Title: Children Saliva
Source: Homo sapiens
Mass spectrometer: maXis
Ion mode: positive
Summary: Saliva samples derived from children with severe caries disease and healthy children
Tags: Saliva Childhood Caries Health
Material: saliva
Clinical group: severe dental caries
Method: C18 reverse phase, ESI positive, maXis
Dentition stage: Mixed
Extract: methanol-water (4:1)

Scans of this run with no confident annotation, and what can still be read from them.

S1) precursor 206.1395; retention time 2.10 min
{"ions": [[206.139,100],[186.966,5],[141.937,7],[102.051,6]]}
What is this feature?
Best ion formula, uncertain: C9H20NO4+.

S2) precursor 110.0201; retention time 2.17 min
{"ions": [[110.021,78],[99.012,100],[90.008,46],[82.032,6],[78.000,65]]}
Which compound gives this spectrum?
Probably not a sample metabolite as such: magnesium adduct ion, MgC2H7O2Na+. This scan alone may not settle the call. Confidence 0.78.

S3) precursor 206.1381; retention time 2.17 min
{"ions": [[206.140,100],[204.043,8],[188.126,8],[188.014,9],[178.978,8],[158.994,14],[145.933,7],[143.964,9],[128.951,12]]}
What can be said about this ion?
Best ion formula, uncertain: C9H20NO4+. This scan alone may not settle the call.
